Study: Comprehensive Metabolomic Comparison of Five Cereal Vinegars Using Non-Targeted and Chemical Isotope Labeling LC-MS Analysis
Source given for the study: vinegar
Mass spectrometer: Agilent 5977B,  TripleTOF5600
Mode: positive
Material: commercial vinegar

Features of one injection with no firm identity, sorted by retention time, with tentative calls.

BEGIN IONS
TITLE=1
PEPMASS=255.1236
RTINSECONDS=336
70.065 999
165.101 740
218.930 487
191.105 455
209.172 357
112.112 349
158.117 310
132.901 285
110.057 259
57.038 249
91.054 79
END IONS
Fragments with one fitting formula: 112.112 C7H14N+, 91.054 C7H7+, 70.065 C4H8N+. Formula: undetermined. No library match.

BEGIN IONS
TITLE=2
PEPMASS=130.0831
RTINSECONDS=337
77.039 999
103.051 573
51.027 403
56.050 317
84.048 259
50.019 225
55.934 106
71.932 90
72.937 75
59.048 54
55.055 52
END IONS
Fragments with one fitting formula: 55.055 C4H7+. Formula: undetermined. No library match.

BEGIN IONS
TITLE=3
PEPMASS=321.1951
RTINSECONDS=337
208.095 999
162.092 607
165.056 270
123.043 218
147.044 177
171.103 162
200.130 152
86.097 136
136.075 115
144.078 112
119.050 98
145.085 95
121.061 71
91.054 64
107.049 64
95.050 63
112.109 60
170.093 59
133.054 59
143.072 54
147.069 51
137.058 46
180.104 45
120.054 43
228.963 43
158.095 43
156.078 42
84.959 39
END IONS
Fragments with one fitting formula: 95.050 C6H7O+, 91.054 C7H7+, 86.097 C5H12N+. Formula: undetermined. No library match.

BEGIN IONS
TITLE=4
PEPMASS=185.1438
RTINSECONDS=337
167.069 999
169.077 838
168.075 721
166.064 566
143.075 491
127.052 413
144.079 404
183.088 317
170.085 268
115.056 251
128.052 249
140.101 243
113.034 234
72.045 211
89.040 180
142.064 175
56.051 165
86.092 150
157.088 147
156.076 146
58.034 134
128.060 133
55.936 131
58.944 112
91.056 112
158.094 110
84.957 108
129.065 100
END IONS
Formula: undetermined. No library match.

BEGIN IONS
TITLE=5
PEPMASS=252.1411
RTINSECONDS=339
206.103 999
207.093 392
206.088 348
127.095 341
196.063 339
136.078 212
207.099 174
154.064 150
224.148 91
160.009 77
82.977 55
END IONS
Tentative composition C13H19N2O3+. The selected precursor is its M+1 isotope peak.

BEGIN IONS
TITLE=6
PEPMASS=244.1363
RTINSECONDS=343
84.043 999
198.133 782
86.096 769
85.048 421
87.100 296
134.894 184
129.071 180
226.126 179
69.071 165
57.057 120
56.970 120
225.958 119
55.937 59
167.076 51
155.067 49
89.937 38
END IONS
Tentative composition C11H19N2O4+. The selected precursor is its M+1 isotope peak.

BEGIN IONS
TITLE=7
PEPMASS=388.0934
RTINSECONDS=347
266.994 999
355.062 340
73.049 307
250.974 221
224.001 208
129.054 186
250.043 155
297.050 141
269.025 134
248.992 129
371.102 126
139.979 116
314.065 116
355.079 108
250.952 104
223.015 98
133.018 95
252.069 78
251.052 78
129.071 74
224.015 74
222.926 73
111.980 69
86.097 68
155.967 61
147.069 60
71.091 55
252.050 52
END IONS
Fragments with one fitting formula: 129.071 C10H9+, 86.097 C5H12N+. Formula: undetermined. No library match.

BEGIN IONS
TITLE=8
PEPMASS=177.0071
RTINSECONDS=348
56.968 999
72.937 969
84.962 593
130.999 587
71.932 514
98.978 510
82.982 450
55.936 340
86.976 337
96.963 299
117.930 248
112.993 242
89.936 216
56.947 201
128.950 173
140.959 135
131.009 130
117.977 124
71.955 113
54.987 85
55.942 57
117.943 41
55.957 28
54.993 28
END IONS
Reads as inorganic or metal-containing ion.

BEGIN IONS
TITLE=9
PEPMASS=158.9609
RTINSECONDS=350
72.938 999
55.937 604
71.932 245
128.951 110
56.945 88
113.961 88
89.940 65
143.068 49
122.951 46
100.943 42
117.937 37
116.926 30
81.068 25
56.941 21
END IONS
Reads as inorganic or metal-containing ion.

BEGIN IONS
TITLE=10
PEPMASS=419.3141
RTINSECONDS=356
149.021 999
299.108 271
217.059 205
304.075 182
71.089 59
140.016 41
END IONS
Tentative composition C26H43O4+.

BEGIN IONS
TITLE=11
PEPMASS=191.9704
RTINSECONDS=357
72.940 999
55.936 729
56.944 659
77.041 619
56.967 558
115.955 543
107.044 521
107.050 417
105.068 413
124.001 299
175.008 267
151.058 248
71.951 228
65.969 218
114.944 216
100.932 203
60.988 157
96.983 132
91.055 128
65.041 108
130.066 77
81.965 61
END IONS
Formula: undetermined. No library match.

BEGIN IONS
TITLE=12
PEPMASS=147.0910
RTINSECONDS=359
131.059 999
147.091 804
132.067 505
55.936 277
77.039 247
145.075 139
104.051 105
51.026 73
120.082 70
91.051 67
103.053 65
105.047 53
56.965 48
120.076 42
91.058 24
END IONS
Ion C9H11N2+, likely [M+H]+ of C9H10N2; structure open.

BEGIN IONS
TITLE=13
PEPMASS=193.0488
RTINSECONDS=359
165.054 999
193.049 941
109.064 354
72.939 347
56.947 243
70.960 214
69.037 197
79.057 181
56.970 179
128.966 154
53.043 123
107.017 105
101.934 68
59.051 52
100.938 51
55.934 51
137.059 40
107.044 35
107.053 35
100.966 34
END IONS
Tentative composition C10H9O4+. This spectrum alone may not be enough to confirm it.

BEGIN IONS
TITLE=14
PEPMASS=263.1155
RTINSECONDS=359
107.050 999 C7H7O+
136.076 991 C8H10NO+
190.122 555
91.055 437 C7H7+
72.083 235
235.144 223
77.041 188
120.082 187
119.050 171 C8H7O+
157.096 167
103.055 75 C8H7+
114.044 70
121.066 69 C8H9O+
218.116 69
55.058 68
133.066 67 C9H9O+
135.070 66
79.056 65
70.067 64
116.071 58
134.059 54 C8H8NO+
173.097 50
85.041 42
146.060 42 C9H8NO+
147.073 41
158.072 39
147.044 39
100.078 37
END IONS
Tentative composition C17H15N2O+. This spectrum alone may not be enough to confirm it.
Structure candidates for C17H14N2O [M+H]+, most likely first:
2-(4,9-dihydro-3H-pyrido[3,4-b]indol-1-yl)phenol, Oc1ccccc1C1=NCCc2c1[nH]c1ccccc21 (11%)
Oc1ccc(C2=NCCc3c2[nH]c2ccccc32)cc1 (in silico) (6%)
something else (83%)

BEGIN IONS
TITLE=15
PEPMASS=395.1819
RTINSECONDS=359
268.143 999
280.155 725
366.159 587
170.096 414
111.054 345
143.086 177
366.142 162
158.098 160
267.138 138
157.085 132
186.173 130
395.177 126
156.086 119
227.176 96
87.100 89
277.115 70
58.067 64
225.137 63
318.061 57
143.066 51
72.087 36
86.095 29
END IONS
Fragments with one fitting formula: 143.086 C11H11+. Formula: undetermined. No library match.
